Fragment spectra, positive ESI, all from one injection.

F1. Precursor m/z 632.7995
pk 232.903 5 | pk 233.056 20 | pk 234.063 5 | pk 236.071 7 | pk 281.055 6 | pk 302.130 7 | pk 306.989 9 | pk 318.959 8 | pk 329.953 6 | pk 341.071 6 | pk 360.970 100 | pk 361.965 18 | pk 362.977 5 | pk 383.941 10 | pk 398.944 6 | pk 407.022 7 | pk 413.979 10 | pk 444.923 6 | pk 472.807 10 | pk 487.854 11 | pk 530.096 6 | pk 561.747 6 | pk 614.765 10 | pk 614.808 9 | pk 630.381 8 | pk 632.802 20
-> Reads as inorganic or metal-containing ion. A better scan would help confirm this. Elutes at 0.9 min.

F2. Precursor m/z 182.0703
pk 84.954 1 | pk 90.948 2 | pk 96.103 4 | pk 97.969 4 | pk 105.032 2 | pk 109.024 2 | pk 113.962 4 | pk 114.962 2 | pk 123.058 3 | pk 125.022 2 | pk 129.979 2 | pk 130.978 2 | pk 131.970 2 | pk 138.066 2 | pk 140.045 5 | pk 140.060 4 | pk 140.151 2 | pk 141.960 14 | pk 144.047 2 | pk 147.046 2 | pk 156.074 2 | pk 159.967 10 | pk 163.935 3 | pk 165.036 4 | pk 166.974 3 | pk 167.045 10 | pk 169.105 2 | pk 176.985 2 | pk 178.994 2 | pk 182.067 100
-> Mass differences fit C2H2O to 140.060. No formula scored well. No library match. Elutes at 1.0 min.

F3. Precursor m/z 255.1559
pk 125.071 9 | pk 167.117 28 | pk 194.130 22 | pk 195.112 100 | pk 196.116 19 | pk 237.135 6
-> No formula scored well. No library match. Elutes at 1.1 min.

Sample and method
Source: Homo sapiens
Instrument: maXis impact HD
Material: stool (fecal swab)
Method: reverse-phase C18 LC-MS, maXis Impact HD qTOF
Extract: 90% ethanol-water
Title: American Gut Phase 1 - Metabolomics
MassIVE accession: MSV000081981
